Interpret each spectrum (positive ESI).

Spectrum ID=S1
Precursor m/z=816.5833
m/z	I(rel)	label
184.0746	1.000
812.6044	0.230
185.0769	0.218
813.6145	0.163
186.0795	0.078
814.6212	0.067
811.6100	0.058
340.2868	0.049	C20H38NO3+
760.5764	0.047
363.2891	0.045	C23H39O3+
END
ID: A weak lead: PC 36:3;O2, C44H82NO10P, [M+H]+. This scan alone may not settle the call. Eluted at 12.4 min.

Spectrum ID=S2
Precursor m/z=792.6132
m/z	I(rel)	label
184.0737	1.000
337.2726	0.213	C21H37O3+
734.5672	0.156	C40H81NO8P+
339.2940	0.154
599.5082	0.113
338.2770	0.107
735.5776	0.097
605.5473	0.085	C39H73O4+
600.4900	0.082
340.2907	0.075
END
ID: A weak lead: PS O-37:0, C43H86NO9P, [M+H]+. Eluted at 12.4 min.

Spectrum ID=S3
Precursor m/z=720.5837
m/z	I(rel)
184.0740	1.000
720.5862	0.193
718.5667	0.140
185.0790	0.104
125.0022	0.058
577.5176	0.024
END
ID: A weak lead: PC O-32:1, C40H80NO7P, [M+H]+. The selected precursor is its M+2 isotope peak. Eluted at 12.4 min.

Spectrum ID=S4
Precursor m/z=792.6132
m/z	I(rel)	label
184.0749	1.000
339.2885	0.211	C21H39O3+
599.5002	0.207
605.5485	0.188	C39H73O4+
600.5082	0.179	C35H71NO4P+
337.2738	0.171	C21H37O3+
338.2766	0.113
735.5833	0.110
195.0044	0.088	C5H8O6P+
185.0804	0.080
END
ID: A weak lead: PS O-37:0, C43H86NO9P, [M+H]+. Eluted at 12.4 min.

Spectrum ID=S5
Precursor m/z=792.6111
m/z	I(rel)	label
184.0742	1.000
599.5046	0.218
605.5516	0.178	C39H73O4+
734.5754	0.163	C40H81NO8P+
600.5077	0.102
185.0787	0.096
337.2715	0.094	C21H37O3+
735.5734	0.079
313.2731	0.076	C19H37O3+
601.5000	0.075
END
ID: A weak lead: PS O-37:0, C43H86NO9P, [M+H]+. Eluted at 12.5 min.

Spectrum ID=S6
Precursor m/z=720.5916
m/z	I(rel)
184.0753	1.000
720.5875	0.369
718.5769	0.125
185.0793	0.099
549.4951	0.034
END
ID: C40H83NO7P+; most likely C40H82NO7P as [M+H]+. No structure assigned. Likely class: Glycerophospholipids. Eluted at 12.5 min.

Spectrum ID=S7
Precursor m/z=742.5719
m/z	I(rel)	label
184.0753	1.000
550.4895	0.090
549.4914	0.084	C35H65O4+
551.4944	0.082
124.9995	0.080
603.5334	0.046
240.2403	0.040
742.5618	0.039
552.4987	0.039
185.0777	0.038
END
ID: Ion formula probably C40H82NNaO7P+. Likely class: Glycerophospholipids. Another ion of the same compound would help confirm this. Eluted at 12.5 min.

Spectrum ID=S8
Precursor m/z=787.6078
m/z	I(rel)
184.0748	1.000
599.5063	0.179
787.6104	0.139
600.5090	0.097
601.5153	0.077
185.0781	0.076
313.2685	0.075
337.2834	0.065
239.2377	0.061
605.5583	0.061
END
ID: Ion formula probably C44H85NO8P+. The selected precursor is its M+1 isotope peak. Eluted at 12.6 min.

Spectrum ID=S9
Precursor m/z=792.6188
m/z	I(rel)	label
184.0754	1.000
605.5522	0.214	C39H73O4+
600.5070	0.103	C35H71NO4P+
185.0760	0.082
734.5771	0.082
606.5496	0.079	C38H72NO4+
601.5080	0.077
339.2888	0.070	C21H39O3+
337.2752	0.064	C21H37O3+
735.5784	0.062
END
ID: A weak lead: PS O-37:0, C43H86NO9P, [M+H]+. Eluted at 12.6 min.

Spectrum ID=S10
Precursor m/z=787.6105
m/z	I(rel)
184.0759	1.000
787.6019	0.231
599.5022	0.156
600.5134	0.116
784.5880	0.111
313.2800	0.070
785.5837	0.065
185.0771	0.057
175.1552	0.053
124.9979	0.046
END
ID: Ion formula probably C44H85NO8P+. The selected precursor is its M+1 isotope peak. Eluted at 12.6 min.

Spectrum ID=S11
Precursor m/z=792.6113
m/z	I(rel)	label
184.0751	1.000
734.5697	0.110	C40H81NO8P+
605.5554	0.094	C39H73O4+
146.9833	0.092	C4H4O4P+
599.5052	0.091
339.2853	0.081
104.1077	0.078	C5H14NO+
337.2762	0.065
601.5294	0.059	C36H74O4P+
606.5565	0.056
END
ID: A weak lead: PS O-37:0, C43H86NO9P, [M+H]+. Eluted at 12.6 min.

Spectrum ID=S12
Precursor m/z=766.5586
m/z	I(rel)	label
184.0747	1.000
762.5933	0.386
575.5061	0.244	C37H67O4+
185.0753	0.188
763.5978	0.187
125.0016	0.149
186.0805	0.142
576.5051	0.129
764.5994	0.081
579.5283	0.076
END
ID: The ion is C40H81NO10P+. Likely class: Glycerophospholipids. This scan alone may not settle the call. Eluted at 12.6 min.

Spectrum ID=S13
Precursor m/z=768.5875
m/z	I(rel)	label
184.0733	1.000
768.5791	0.243
575.5034	0.234	C37H67O4+
576.5081	0.194	C33H71NO4P+
195.0059	0.117	C5H8O6P+
185.0767	0.109
629.5499	0.062	C41H73O4+
146.9803	0.056
577.5055	0.055
163.1455	0.051
END
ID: Probably PC O-36:4, C44H82NO7P, as [M+H]+. This scan alone may not settle the call. Eluted at 12.7 min.

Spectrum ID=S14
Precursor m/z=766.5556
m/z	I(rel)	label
184.0736	1.000
575.5046	0.674	C37H67O4+
576.5082	0.371	C33H71NO4P+
762.5922	0.294
763.5912	0.220
313.2722	0.158	C19H37O3+
186.0799	0.127
577.5052	0.078	C33H69O7+
185.0780	0.077
194.9988	0.075
END
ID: Ion formula probably C40H81NO10P+. Likely class: Glycerophospholipids. This scan alone may not settle the call. Eluted at 12.8 min.

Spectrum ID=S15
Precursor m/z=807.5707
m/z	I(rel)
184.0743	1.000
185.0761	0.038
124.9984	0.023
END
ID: Probably PC 38:6, C46H80NO8P, as [M+H]+. The selected precursor is its M+1 isotope peak. Eluted at 12.8 min.

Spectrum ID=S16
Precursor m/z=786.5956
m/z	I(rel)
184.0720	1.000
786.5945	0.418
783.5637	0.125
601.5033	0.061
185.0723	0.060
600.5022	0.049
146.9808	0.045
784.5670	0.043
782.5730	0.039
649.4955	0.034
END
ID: Ion formula probably C44H85NO8P+. This scan alone may not settle the call. Eluted at 13.3 min.

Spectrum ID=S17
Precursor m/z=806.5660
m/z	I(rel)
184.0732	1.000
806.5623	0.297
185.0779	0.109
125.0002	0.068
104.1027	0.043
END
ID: C46H81NO8P+; most likely C46H80NO8P as [M+H]+. No structure assigned. Likely class: Glycerophospholipids. This scan alone may not settle the call. Eluted at 13.3 min.

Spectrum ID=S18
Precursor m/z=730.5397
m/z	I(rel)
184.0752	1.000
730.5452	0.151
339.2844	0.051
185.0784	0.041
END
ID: C40H77NO8P+; most likely C40H76NO8P as [M+H]+. No structure assigned. Likely class: Glycerophospholipids. Eluted at 13.4 min.

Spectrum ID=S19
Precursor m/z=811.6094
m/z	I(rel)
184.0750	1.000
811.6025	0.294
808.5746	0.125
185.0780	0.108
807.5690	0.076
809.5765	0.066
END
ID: A weak lead: PC 38:4, C46H84NO8P, [M+H]+. The selected precursor is its M+1 isotope peak. Eluted at 13.9 min.

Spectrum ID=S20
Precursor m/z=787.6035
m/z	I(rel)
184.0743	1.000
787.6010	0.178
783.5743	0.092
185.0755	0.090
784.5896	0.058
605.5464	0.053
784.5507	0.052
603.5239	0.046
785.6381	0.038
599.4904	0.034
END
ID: The ion is C44H85NO8P+. Likely class: Glycerophospholipids. The selected precursor is its M+1 isotope peak. Eluted at 14.2 min.

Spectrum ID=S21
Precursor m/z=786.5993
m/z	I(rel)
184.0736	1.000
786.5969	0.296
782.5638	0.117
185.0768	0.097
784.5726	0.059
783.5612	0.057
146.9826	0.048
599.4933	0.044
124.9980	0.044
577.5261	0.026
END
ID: The ion is C44H85NO8P+. Likely class: Glycerophospholipids. This scan alone may not settle the call. Eluted at 15.4 min.

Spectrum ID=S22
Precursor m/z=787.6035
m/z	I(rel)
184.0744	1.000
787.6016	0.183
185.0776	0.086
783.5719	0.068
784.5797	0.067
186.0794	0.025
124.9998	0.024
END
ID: Ion formula probably C44H85NO8P+. Likely class: Glycerophospholipids. The selected precursor is its M+1 isotope peak. Eluted at 15.7 min.

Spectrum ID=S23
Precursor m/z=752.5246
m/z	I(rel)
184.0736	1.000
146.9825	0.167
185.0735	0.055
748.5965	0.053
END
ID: C42H75NO8P+; most likely C42H74NO8P as [M+H]+. No structure assigned. Likely class: Glycerophospholipids. Eluted at 15.8 min.

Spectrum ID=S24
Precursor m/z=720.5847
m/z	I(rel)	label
184.0733	1.000
720.5809	0.444
718.5471	0.159
361.2680	0.081
577.5170	0.077	C37H69O4+
583.5031	0.073
185.1267	0.065
364.2593	0.059	C18H39NO4P+
185.0739	0.053
576.5049	0.048
END
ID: Probably PC O-32:0, C40H82NO7P, as [M+H]+. Eluted at 15.8 min.

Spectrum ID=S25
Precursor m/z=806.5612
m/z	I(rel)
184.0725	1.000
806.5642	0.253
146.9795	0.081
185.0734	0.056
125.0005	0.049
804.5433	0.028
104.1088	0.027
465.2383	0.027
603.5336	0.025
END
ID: Probably PC 38:7, C46H78NO8P, as [M+H]+. The selected precursor is its M+2 isotope peak. Eluted at 15.9 min.

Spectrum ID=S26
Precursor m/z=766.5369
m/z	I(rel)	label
184.0723	1.000
762.5878	0.420
186.0750	0.172
625.5229	0.150	C41H69O4+
763.5880	0.136
185.0747	0.132
125.0008	0.120
577.5170	0.103	C37H69O4+
766.5341	0.091	C43H77NO8P+ (precursor)
764.5530	0.084
END
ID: Ion formula probably C43H77NO8P+. Likely class: Glycerophospholipids. Eluted at 15.9 min.

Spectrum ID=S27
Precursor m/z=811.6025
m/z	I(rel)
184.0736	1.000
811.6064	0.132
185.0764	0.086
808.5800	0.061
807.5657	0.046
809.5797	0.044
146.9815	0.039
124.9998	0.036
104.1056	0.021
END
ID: Probably PC 38:4, C46H84NO8P, as [M+H]+. The selected precursor is its M+1 isotope peak. Eluted at 16.0 min.

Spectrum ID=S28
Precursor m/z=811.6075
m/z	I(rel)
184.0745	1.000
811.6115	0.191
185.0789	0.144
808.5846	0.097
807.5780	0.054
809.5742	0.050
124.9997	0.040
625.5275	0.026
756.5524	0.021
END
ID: A weak lead: PC 38:4, C46H84NO8P, [M+H]+. The selected precursor is its M+1 isotope peak. Eluted at 16.0 min.

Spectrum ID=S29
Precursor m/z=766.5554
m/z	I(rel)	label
184.0732	1.000
185.0756	0.153
762.5931	0.150
764.5683	0.108
763.5889	0.099
577.5154	0.071
625.5052	0.062	C37H69O7+
766.5565	0.057	C40H81NO10P+ (precursor)
578.5226	0.049	C33H73NO4P+
627.5396	0.040
END
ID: Ion formula probably C40H81NO10P+. This scan alone may not settle the call. Eluted at 16.0 min.

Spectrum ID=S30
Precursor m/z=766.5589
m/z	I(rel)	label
184.0735	1.000
762.5838	0.257
577.5140	0.244
764.5619	0.172
185.0744	0.165
578.5199	0.103
763.5843	0.094
186.0783	0.073
625.5204	0.072	C34H74O7P+
125.0009	0.046
END
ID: C40H81NO10P+; most likely C40H80NO10P as [M+H]+. No structure assigned. Likely class: Glycerophospholipids. This scan alone may not settle the call. Eluted at 16.1 min.

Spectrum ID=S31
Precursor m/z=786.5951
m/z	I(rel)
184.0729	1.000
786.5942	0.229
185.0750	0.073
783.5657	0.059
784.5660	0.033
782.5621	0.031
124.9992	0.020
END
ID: Ion formula probably C44H85NO8P+. Likely class: Glycerophospholipids. This scan alone may not settle the call. Eluted at 16.1 min.

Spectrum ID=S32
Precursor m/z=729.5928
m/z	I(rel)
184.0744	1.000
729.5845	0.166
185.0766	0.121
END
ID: Lipid SM 36:2;O2 (C41H81N2O6P, [M+H]+); chains and positions are not fixed. This scan alone may not settle the call. Eluted at 16.4 min.

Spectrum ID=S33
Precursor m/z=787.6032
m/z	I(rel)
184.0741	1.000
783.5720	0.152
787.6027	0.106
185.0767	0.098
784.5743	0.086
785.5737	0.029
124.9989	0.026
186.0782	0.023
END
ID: Ion formula probably C44H85NO8P+. Likely class: Glycerophospholipids. The selected precursor is its M+1 isotope peak. Eluted at 16.5 min.

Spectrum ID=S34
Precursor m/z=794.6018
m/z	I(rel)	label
184.0729	1.000
794.5991	0.159	C46H85NO7P+ (precursor)
792.5847	0.116
185.0718	0.077
146.9805	0.069
135.1158	0.064	C10H15+
605.5392	0.063
782.5571	0.059
604.5400	0.052	C35H75NO4P+
734.5776	0.048
END
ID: Ion formula probably C46H85NO7P+. Likely class: Glycerophospholipids. Eluted at 16.5 min.

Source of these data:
Organism or sample type: Homo sapiens
MS platform: maXis
Study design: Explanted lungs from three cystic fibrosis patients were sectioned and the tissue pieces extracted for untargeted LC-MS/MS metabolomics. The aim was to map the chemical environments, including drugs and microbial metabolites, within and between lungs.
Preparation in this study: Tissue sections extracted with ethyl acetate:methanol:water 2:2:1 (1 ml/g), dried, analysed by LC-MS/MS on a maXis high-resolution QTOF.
This injection: material: lung tissue; extract: ethyl acetate:methanol:water 2:2:1; clinical group: cystic fibrosis
Project: Cystic Fibrosis Human lung tissue
